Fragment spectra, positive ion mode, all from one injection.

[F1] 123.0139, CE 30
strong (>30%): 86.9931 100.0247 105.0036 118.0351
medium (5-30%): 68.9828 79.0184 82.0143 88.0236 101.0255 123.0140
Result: Mass differences fit H2O to 105.0036, 2 H2O to 86.9931. The spectrum may be mixed. RT 1.3 min.

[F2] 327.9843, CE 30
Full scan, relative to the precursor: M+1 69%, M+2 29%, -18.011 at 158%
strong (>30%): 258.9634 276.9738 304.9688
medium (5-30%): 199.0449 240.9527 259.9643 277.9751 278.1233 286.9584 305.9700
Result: Likely inorganic or metal-containing ion. Confidence 0.80. RT 1.2 min.

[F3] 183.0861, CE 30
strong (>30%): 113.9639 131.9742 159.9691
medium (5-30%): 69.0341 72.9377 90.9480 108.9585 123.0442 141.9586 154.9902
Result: Ion formula C6H15O6+; adduct and structure open. Much of the strong signal is not assigned to this ion. The spectrum may be mixed. RT 1.0 min.

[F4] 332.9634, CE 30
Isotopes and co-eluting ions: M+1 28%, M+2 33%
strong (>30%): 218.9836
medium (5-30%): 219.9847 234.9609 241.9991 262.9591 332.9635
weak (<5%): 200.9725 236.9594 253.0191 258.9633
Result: Likely inorganic or metal-containing ion. Confidence 0.80. RT 1.2 min.

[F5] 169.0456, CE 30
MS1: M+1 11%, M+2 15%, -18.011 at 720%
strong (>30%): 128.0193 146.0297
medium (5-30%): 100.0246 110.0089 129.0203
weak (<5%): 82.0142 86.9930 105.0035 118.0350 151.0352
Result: Likely magnesium adduct ion: MgC5H9N2O3+. Confidence 0.93. RT 1.2 min.

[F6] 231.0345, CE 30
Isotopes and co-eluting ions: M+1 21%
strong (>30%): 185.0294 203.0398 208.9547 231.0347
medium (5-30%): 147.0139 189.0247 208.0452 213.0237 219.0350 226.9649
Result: Mass differences fit H2O to 213.0237, CO to 203.0398, CH2O2 to 185.0294. RT 1.2 min.

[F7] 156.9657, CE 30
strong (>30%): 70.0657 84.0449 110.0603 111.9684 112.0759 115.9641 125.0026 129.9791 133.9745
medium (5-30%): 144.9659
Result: No annotation. The spectrum may be mixed. RT 1.0 min.

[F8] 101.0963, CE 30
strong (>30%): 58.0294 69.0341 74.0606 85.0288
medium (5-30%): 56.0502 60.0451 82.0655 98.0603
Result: Unknown. The spectrum may be mixed. RT 0.9 min.

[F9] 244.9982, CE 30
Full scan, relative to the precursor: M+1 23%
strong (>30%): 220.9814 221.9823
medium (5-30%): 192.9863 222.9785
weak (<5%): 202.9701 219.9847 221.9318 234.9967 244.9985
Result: Likely inorganic or metal-containing ion. Confidence 0.80. RT 1.2 min.

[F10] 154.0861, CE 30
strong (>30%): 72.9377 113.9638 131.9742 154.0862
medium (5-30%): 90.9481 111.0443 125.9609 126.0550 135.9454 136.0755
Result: Ion formula probably C8H12NO2+. Much of the strong signal is not assigned to this ion. The spectrum may be mixed. RT 1.1 min.

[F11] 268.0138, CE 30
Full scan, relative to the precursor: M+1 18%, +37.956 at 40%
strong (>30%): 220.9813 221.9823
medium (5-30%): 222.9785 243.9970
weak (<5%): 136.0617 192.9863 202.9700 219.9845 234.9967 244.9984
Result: Likely inorganic or metal-containing ion. Confidence 0.80. RT 1.2 min.

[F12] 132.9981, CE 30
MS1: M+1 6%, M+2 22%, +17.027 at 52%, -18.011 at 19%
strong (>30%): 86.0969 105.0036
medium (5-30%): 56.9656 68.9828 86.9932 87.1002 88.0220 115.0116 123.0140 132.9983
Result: Likely magnesium adduct ion: MgC2H5O5+. Confidence 0.78. RT 1.2 min.

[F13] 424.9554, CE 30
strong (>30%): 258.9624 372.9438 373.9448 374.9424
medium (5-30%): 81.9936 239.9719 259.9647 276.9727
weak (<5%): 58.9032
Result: Likely inorganic or metal-containing ion. Confidence 0.65. RT 1.3 min.

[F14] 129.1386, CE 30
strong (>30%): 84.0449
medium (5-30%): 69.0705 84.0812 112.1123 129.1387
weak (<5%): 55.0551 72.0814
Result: Fragment formulas: 112.1123 C7H14N+, 84.0812 C5H10N+. C7H17N2+; most likely C7H16N2 as [M+H]+. No structure assigned. Much of the strong signal is not assigned to this ion. The spectrum may be mixed. RT 1.1 min.

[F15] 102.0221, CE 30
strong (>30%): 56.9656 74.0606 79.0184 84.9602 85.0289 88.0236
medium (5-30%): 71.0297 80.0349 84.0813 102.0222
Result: Mass differences fit C2H7N to 56.9656. The spectrum may be mixed. RT 1.3 min.

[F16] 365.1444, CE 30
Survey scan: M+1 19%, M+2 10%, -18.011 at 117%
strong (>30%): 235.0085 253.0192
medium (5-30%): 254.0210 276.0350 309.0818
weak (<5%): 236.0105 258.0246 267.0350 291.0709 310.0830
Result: Candidate ion formulas, none certain: C15H25O10+ (60% of fragment height). If C15H25O10+: peaks explained: 309.0818 C11H17O10+, 253.0192 C7H9O10+, 235.0085 C7H7O9+. Mass differences fit C4H8 to 309.0818. RT 1.2 min.

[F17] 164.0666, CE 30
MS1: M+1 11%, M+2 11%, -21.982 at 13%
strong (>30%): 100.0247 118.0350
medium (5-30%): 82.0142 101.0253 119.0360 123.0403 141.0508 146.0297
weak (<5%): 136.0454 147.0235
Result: Likely magnesium adduct ion: MgC6H10N3O+. Confidence 0.56. RT 1.2 min.

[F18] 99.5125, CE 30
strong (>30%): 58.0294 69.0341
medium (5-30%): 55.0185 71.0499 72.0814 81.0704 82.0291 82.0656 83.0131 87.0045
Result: No confident match or formula. The spectrum may be mixed. RT 1.0 min.

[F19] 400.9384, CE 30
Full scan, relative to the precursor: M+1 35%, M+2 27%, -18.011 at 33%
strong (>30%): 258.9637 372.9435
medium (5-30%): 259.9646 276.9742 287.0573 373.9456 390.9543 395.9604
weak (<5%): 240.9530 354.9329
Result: Likely inorganic or metal-containing ion. Confidence 0.80. RT 1.3 min.

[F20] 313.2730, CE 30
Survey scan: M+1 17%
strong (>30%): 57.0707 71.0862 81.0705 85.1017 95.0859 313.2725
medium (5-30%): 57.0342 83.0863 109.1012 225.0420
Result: Low-mass fragments fit 109.1012 C8H13+, 95.0859 C7H11+, 85.1017 C6H13+, 81.0705 C6H9+, 71.0862 C5H11+. RT 1.0 min.

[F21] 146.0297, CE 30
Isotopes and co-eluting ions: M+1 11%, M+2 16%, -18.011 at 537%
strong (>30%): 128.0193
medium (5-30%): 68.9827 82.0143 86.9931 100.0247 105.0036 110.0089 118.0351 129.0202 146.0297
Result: Likely magnesium adduct ion: MgC3H8NO4+. Confidence 0.95. RT 1.2 min.

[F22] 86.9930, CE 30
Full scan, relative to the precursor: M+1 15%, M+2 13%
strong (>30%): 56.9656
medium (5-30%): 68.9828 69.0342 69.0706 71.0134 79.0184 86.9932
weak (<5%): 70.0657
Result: Likely inorganic or metal-containing ion. Confidence 0.80. RT 1.2 min.

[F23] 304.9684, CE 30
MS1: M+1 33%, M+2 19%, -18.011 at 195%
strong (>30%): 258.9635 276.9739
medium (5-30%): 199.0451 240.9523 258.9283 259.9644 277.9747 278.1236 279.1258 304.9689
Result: Likely inorganic or metal-containing ion. Confidence 0.80. RT 1.2 min.

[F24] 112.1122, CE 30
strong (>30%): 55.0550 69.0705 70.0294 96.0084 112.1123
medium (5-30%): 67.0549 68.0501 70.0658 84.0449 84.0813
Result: Assigned ions: 84.0813 C5H10N+, 69.0705 C5H9+, 55.0550 C4H7+. Ion formula probably C7H14N+. Confidence 0.52. The spectrum may be mixed. RT 1.1 min.

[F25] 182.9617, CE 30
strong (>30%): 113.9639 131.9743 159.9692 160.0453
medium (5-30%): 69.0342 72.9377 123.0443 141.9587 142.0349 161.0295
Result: No confident match or formula. The spectrum may be mixed. RT 1.2 min.

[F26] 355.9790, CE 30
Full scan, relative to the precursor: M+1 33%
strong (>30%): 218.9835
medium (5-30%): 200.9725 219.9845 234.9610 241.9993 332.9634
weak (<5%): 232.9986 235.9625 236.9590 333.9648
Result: Likely inorganic or metal-containing ion. Confidence 0.80. RT 1.2 min.

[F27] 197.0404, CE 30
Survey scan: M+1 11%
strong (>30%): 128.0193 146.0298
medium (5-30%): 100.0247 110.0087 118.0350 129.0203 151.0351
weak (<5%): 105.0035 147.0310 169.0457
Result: Likely magnesium adduct ion: MgC6H9N2O4+. Confidence 0.82. RT 1.2 min.

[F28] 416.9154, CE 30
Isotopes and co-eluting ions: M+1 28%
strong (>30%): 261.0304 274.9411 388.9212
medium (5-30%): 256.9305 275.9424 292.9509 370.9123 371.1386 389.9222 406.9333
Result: Likely inorganic or metal-containing ion. Confidence 0.80. RT 1.2 min.

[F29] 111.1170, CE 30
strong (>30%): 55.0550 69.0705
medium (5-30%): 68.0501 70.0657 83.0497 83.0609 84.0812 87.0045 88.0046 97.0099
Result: Ion formula probably C8H15+. Confidence 0.83. The spectrum may be mixed. RT 1.1 min.

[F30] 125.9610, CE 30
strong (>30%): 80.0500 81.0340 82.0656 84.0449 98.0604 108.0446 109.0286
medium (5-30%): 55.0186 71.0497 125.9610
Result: Unassigned. The spectrum may be mixed. RT 1.0 min.

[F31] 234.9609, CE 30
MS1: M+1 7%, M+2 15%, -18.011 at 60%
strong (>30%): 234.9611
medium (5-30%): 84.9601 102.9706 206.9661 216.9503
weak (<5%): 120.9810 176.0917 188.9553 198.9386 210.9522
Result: Likely inorganic or metal-containing ion. Confidence 0.80. RT 1.2 min.

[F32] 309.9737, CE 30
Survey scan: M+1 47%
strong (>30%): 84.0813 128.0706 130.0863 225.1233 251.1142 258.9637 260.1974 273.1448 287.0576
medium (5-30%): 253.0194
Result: Likely inorganic or metal-containing ion. This scan alone may not settle the call. Confidence 0.78. RT 1.3 min.

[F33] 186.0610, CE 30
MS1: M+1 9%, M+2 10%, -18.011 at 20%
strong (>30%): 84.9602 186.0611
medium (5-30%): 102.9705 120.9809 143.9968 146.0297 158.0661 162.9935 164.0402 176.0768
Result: Mass differences fit CO to 158.0661. RT 1.2 min.

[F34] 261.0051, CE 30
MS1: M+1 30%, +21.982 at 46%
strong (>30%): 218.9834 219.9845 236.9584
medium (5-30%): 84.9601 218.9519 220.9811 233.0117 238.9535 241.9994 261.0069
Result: Likely inorganic or metal-containing ion. Confidence 0.80. RT 1.2 min.

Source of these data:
Sample origin: Mus musculus
Mass spectrometer: Thermo Q Exactive Orbitrap
Study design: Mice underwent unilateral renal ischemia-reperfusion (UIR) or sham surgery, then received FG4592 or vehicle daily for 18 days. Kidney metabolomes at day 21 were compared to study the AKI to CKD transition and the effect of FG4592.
Method: positive mode
Strain: C57BL/6
Time: day 21 after surgery
Material: kidney
Treatment: unilateral ischemia-reperfusion (UIR)
Dataset: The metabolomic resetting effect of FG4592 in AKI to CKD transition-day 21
